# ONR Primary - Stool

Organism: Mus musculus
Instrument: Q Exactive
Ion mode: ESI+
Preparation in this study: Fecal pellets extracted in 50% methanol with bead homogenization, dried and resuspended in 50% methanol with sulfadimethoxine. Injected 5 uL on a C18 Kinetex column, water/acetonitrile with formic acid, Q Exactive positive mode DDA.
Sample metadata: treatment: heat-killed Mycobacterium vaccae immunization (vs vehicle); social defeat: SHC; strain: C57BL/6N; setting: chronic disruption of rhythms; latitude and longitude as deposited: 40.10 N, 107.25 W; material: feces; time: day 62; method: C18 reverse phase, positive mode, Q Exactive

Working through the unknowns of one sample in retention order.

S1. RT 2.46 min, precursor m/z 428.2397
top: 428.2383 [precursor]. high: 340.2235 [C17H30N3O4+ (loss of C3H4O3)]	110.0712 [C5H8N3+]. mid: 411.4372	397.4741	362.4323	302.1238 [C13H20NO7+]	183.0472	164.1292 [C7H18NO3+]	95.0603 [C5H7N2+]	86.0968 [C5H12N+]	84.0809 [C5H10N+]	84.0447 [C4H6NO+]	72.0811 [C4H10N+]	70.0655 [C4H8N+].
ID: Tentative composition C20H34N3O7+. Another ion of the same compound would help confirm this.

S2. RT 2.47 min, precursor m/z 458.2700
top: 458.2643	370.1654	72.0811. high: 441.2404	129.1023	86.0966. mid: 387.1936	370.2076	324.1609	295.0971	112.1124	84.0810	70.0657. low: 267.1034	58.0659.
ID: Fragments with one fitting formula: 129.1023 C6H13N2O+, 112.1124 C7H14N+, 86.0966 C5H12N+, 84.0810 C5H10N+, 72.0811 C4H10N+, 70.0657 C4H8N+. Possible markers: 86.0966 (leucine or isoleucine immonium), 70.0657 (proline immonium). No formula scored well. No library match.

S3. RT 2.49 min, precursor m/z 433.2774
top: 433.2777 [precursor]. mid: 86.0965 [C5H12N+]	84.0810 [C5H10N+]	70.0656 [C4H8N+]. low: 271.9995	228.1741	72.0811 [C4H10N+]	53.0466.
ID: Likely formula C18H33N5O6 ([M+NH4]+, ion C18H37N6O6+). Another ion of the same compound would help confirm this.

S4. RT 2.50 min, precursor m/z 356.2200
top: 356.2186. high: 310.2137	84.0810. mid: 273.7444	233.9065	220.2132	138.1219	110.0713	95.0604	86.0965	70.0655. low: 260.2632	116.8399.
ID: Fragments with one fitting formula: 110.0713 C5H8N3+, 95.0604 C5H7N2+, 86.0965 C5H12N+, 84.0810 C5H10N+, 70.0655 C4H8N+. Possible markers: 110.0713 (histidine immonium), 86.0965 (leucine or isoleucine immonium), 84.0810 (lysine or pipecolate immonium). No formula scored well. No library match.

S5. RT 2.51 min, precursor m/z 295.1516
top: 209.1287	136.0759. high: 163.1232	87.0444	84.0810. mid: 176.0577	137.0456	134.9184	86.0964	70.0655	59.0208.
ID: Fragments with one fitting formula: 163.1232 C10H15N2+, 136.0759 C8H10NO+, 87.0444 C4H7O2+, 86.0964 C5H12N+, 84.0810 C5H10N+, 70.0655 C4H8N+. Possible markers: 136.0759 (tyrosine immonium), 84.0810 (lysine or pipecolate immonium). Candidate ion formulas, none certain: C12H19N6O3+ 0.31. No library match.

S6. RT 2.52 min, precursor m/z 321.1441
top: 321.1450 [precursor]. high: 190.1225 [C12H16NO+]. mid: 235.1079 [C12H15N2O3+ (loss of C4H6O2)]	221.0929 [C11H13N2O3+]	135.0555 [C7H7N2O+]	84.0811 [C5H10N+]. low: 302.7595	191.8490	130.0872 [C6H12NO2+]	100.0759 [C5H10NO+]	86.0966 [C5H12N+]	70.0656 [C4H8N+].
ID: Tentative composition C16H21N2O5+. Possibly formed in the source.

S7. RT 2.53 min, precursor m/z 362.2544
top: 362.2546 [precursor]. high: 84.0810	72.0811. mid: 344.2444 [C18H34NO5+ (loss of H2O)]	285.7247	234.1497	202.1075 [C9H16NO4+]	112.1129	86.0966	70.0656.
ID: Tentative composition C18H36NO6+. The call may need more than this one scan.

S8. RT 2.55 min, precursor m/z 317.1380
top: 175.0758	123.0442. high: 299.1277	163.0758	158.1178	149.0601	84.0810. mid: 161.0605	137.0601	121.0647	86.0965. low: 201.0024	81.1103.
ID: Mass differences fit H2O to 299.1277. Fragments with one fitting formula: 158.1178 C8H16NO2+, 137.0601 C8H9O2+, 123.0442 C7H7O2+, 121.0647 C8H9O+, 86.0965 C5H12N+, 84.0810 C5H10N+. Possible markers: 84.0810 (lysine or pipecolate immonium). Candidate ion formulas, none certain: C12H22N4O4P+ 0.22. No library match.

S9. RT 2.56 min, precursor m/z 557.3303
top: 230.1141 [C9H16N3O4+]	70.0656 [C4H8N+]. high: 215.1399 [C10H19N2O3+]	187.1446 [C9H19N2O2+]	86.0968 [C5H12N+]. mid: 213.0873 [C9H13N2O4+]	133.0608 [C4H9N2O3+].
ID: Likely formula C25H44N6O8 ([M+H]+, ion C25H45N6O8+). Likely class: Polypeptides.

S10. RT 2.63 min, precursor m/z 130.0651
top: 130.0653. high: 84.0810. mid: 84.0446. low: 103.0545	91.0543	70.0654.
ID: Tentative composition C9H8N+. Possibly formed in the source.

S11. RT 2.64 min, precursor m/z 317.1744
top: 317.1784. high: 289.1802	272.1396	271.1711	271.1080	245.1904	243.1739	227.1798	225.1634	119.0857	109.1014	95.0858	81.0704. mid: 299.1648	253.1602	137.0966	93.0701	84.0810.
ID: Mass differences fit H2O to 299.1648, CO to 289.1802, C2H2O3 to 243.1739. Fragments with one fitting formula: 137.0966 C9H13O+, 119.0857 C9H11+, 109.1014 C8H13+, 95.0858 C7H11+, 93.0701 C7H9+, 84.0810 C5H10N+, 81.0704 C6H9+. Possible markers: 84.0810 (lysine or pipecolate immonium). No formula scored well. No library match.

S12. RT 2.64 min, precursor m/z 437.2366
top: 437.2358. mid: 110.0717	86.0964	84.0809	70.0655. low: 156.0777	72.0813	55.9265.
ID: Fragments with one fitting formula: 110.0717 C5H8N3+, 86.0964 C5H12N+, 84.0809 C5H10N+, 72.0813 C4H10N+, 70.0655 C4H8N+. Possible markers: 110.0717 (histidine immonium), 86.0964 (leucine or isoleucine immonium), 84.0809 (lysine or pipecolate immonium). No formula scored well. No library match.

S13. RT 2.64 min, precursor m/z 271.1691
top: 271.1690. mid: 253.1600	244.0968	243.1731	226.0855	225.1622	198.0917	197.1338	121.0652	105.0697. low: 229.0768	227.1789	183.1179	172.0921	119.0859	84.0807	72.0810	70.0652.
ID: Mass differences fit CO2 to 227.1789. Fragments with one fitting formula: 121.0652 C8H9O+, 119.0859 C9H11+, 105.0697 C8H9+, 84.0807 C5H10N+, 72.0810 C4H10N+, 70.0652 C4H8N+. Possible markers: 84.0807 (lysine or pipecolate immonium), 70.0652 (proline immonium). No formula scored well. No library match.

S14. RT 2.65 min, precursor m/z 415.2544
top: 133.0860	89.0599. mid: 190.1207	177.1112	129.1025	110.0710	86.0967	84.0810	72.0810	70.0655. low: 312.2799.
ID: Fragments with one fitting formula: 133.0860 C6H13O3+, 129.1025 C6H13N2O+, 110.0710 C5H8N3+, 89.0599 C4H9O2+, 86.0967 C5H12N+, 84.0810 C5H10N+, 72.0810 C4H10N+, 70.0655 C4H8N+. Possible markers: 133.0860 (polyethylene glycol unit), 89.0599 (polyethylene glycol unit), 86.0967 (leucine or isoleucine immonium). No formula scored well. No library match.

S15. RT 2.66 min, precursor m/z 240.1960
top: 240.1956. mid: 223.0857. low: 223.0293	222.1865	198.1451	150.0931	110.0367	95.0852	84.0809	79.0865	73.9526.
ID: Tentative composition C14H26NO2+.
